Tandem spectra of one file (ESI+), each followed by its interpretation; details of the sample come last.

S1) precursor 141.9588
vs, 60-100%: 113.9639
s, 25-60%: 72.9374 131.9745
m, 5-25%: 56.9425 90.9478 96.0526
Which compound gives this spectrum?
Likely inorganic or metal-containing ion. Confidence 0.80. Elutes at 703 s. Collision energy 30.

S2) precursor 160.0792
vs, 60-100%: 95.0493 [C6H7O+ loss of CH7NS] 96.0809 [C6H10N+ loss of CH4OS] 160.0790 [C7H14NOS+ precursor]
s, 25-60%: 67.0544 [C5H7+ loss of C2H7NOS] 69.0701 [C5H9+ loss of C2H5NOS] 72.0809 [C4H10N+ loss of C3H4OS] 105.0450 142.9961
m, 5-25%: 53.0390 [C4H5+] 55.0546 [C4H7+] 61.0110 [C2H5S+ loss of C5H9NO] 65.0058 [CH5OS+ loss of C6H9N] 70.0653 [C4H8N+ loss of C3H6OS] 77.0386 [C6H5+ loss of CH9NOS] 79.0546 [C6H7+ loss of CH7NOS] 113.9638 114.0547 115.0577 [C6H11S+ loss of CH3NO] 126.1278 132.0655
w, 0-5%: 89.1073 97.0562 112.0757 114.0913 131.9743 143.0526 145.0522
Which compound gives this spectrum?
Tentatively 6-methylsulfinylhexanenitrile, C[S+]([O-])CCCCCC#N (C7H13NOS, [M+H]+). Confidence 0.50. Elutes at 705 s. Collision energy 30.
Chance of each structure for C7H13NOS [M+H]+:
6-methylsulfinylhexanenitrile, C[S+]([O-])CCCCCC#N (0.50)
6-(methylthio)hexanenitrile oxide, CSCCCCCC#[N+][O-] (0.07)
something else (0.43)

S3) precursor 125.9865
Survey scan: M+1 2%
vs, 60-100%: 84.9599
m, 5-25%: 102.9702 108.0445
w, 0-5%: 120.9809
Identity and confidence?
Likely calcium adduct ion: CaC3H4NO2+. Confidence 0.65. Elutes at 702 s. Collision energy 30.

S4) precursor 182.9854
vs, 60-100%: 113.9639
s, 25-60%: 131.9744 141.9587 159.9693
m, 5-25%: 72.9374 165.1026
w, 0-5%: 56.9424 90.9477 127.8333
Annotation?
Likely inorganic or metal-containing ion. Confidence 0.80. Elutes at 703 s. Collision energy 30.

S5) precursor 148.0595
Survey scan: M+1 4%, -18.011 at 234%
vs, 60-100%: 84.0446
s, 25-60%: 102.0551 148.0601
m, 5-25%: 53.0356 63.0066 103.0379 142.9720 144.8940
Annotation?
Mass differences fit CH3NO to 103.0379, CH2O2 to 102.0551, CH2O2 + H2O to 84.0446. Low-mass fragments fit 102.0551 C4H8NO2+, 84.0446 C4H6NO+. Elutes at 702 s. Collision energy 30.

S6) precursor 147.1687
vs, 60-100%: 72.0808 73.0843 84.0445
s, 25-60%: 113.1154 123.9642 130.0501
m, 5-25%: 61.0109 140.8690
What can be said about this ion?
The ion is C7H20N3+. The selected precursor is its M+1 isotope peak. The spectrum may be mixed. Elutes at 701 s. Collision energy 30.

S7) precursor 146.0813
vs, 60-100%: 72.0810 [C4H10N+ loss of C2H2O3]
s, 25-60%: 112.1121
m, 5-25%: 55.0546 [C4H7+ loss of C2H5NO3] 61.0110 65.0058 82.0654 [C5H8N+ loss of CH2O2 + H2O] 87.0263 98.0600 [C5H8NO+ loss of CH4O2] 101.0422 129.1387
w, 0-5%: 58.0654 70.0651 75.0262 81.0335 [C5H5O+ loss of CH7NO2] 84.0808 129.0370
Annotation?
Ion C6H12NO3+, likely [M+H]+ of C6H11NO3; structure open. Confidence 0.88. The spectrum may be mixed. Elutes at 701 s. Collision energy 30.
Chance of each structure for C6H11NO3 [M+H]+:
2-formamido-3-methylbutanoic acid, CC(C)C(NC=O)C(=O)O (0.07)
3-amino-4-methyl-2-oxopentanoic acid, CC(C)C(N)C(=O)C(=O)O (0.05)
N-Isobutyrylglycine, CC(C)C(=O)NCC(=O)O (0.04)
something else (0.84)

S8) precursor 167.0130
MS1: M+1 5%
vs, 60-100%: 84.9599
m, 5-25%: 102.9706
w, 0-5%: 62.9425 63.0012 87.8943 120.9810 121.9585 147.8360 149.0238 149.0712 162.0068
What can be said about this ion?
Likely calcium adduct ion: CaC5H7N2O2+. Confidence 0.86. Elutes at 703 s. Collision energy 30.

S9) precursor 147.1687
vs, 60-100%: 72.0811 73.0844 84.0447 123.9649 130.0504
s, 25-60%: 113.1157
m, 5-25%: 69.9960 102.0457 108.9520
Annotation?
The ion is C7H20N3+. The selected precursor is its M+1 isotope peak. The spectrum may be mixed. Elutes at 704 s. Collision energy 30.

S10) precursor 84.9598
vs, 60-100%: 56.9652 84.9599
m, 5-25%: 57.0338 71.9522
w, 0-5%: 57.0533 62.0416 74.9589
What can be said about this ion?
Likely inorganic or metal-containing ion. Confidence 0.80. Elutes at 703 s. Collision energy 30.

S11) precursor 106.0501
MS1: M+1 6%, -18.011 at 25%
vs, 60-100%: 60.0447 [C2H6NO+ loss of CH2O2]
m, 5-25%: 64.9274 88.0391 [C3H6NO2+ loss of H2O] 97.0075
w, 0-5%: 67.8935 83.0164 88.0495
Best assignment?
[M+H]+ of C3H7NO3, probably SERINE, NC(CO)C(=O)O. This scan alone may not settle the call. Confidence 0.86. Elutes at 701 s. Collision energy 30.
Chance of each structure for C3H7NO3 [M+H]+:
SERINE, NC(CO)C(=O)O (0.86)
something else (0.14)

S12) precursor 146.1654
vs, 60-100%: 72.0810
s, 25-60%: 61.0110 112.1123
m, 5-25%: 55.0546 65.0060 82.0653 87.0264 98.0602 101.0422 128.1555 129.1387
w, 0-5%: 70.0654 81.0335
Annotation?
Tentatively spermidine, NCCCCNCCCN (C7H19N3, [M+H]+). The spectrum may be mixed. Elutes at 705 s. Collision energy 30.

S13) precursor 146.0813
vs, 60-100%: 72.0809 [C4H10N+ loss of C2H2O3]
m, 5-25%: 55.0546 [C4H7+ loss of C2H5NO3] 61.0111 82.0653 [C5H8N+ loss of CH2O2 + H2O] 87.0264 98.0602 [C5H8NO+ loss of CH4O2] 101.0421 112.1123 129.1385
w, 0-5%: 58.0655 [C3H8N+ loss of C3H4O3] 105.0992
Best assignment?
Ion C6H12NO3+, likely [M+H]+ of C6H11NO3; structure open. Confidence 0.89. The spectrum may be mixed. Elutes at 704 s. Collision energy 30.

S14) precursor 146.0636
vs, 60-100%: 72.0809 [C4H10N+ loss of C2H2OS]
s, 25-60%: 112.1123 146.0629 [C6H12NOS+ precursor]
m, 5-25%: 55.0547 [C4H7+ loss of C2H5NOS] 61.0109 [C2H5S+ loss of C4H7NO] 81.0336 [C5H5O+ loss of CH7NS] 82.0652 [C5H8N+ loss of CH4OS] 87.0264 [C4H7S+ loss of C2H5NO] 98.0596 [C5H8NO+ loss of CH4S] 101.0420 [C5H9S+ loss of CH3NO] 129.1385
w, 0-5%: 65.0056 [CH5OS+ loss of C5H7N] 75.0109 75.0920 91.8776
Which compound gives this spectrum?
Ion C6H12NOS+, likely [M+H]+ of C6H11NOS; structure open. Confidence 0.82. The spectrum may be mixed. Elutes at 703 s. Collision energy 30.
Chance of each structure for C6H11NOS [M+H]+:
5-methylsulfinylpentyl nitrile, C[S+]([O-])CCCCC#N (0.54)
something else (0.46)

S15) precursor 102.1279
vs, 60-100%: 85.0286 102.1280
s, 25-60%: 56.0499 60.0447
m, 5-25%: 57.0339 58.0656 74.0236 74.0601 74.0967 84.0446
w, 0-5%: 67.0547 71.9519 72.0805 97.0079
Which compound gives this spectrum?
The ion is C6H16N+. The spectrum may be mixed. Elutes at 704 s. Collision energy 30.

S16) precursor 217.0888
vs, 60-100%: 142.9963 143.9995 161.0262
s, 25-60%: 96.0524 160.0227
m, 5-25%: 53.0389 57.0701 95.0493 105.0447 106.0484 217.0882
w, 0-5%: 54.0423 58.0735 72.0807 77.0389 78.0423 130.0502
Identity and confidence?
Likely magnesium adduct ion: MgC4H16N3O4Na+. Confidence 0.55. Elutes at 704 s. Collision energy 30.

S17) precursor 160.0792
vs, 60-100%: 72.0810 [C4H10N+ loss of C3H4OS] 95.0493 [C6H7O+ loss of CH7NS] 96.0809 [C6H10N+ loss of CH4OS] 160.0790 [C7H14NOS+ precursor]
s, 25-60%: 67.0545 [C5H7+ loss of C2H7NOS] 69.0700 [C5H9+ loss of C2H5NOS] 105.0449 142.9961
m, 5-25%: 53.0390 [C4H5+] 61.0110 [C2H5S+ loss of C5H9NO] 65.0058 [CH5OS+ loss of C6H9N] 70.0655 [C4H8N+ loss of C3H6OS] 77.0387 [C6H5+ loss of CH9NOS] 79.0543 [C6H7+ loss of CH7NOS] 113.9640 115.0579 [C6H11S+ loss of CH3NO] 126.1275 132.0657
w, 0-5%: 55.0546 89.1074 114.0547 131.9744
Identity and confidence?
Tentatively 6-methylsulfinylhexanenitrile, C[S+]([O-])CCCCCC#N (C7H13NOS, [M+H]+). Confidence 0.50. The spectrum may be mixed. Elutes at 701 s. Collision energy 30.
Chance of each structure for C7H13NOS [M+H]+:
6-methylsulfinylhexanenitrile, C[S+]([O-])CCCCCC#N (0.50)
6-(methylthio)hexanenitrile oxide, CSCCCCCC#[N+][O-] (0.07)
something else (0.43)

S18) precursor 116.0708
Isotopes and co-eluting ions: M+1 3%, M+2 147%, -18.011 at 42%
vs, 60-100%: 70.0653 [C4H8N+ loss of CH2O2]
s, 25-60%: 116.0709 [C5H10NO2+ precursor]
Best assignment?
Ion C5H10NO2+, likely [M+H]+ of C5H9NO2; structure open. This scan alone may not settle the call. Confidence 0.73. Elutes at 704 s. Collision energy 30.
Chance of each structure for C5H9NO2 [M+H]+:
Proline, O=C(O)C1CCCN1 (0.32)
Allylglycine, C=CCC(N)C(=O)O (0.03)
something else (0.65)

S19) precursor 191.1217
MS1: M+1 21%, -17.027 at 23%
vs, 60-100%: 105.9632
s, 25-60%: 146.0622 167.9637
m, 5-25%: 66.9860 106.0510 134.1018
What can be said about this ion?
Likely inorganic or metal-containing ion. This scan alone may not settle the call. Confidence 0.78. Elutes at 702 s. Collision energy 30.

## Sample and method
Organism or sample type: Arabidopsis thaliana
Instrument: Thermo Q Exactive HF hybrid Orbitrap
Run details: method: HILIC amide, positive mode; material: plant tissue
Dataset: Arabidopsis Nit1 knockout metabolomics
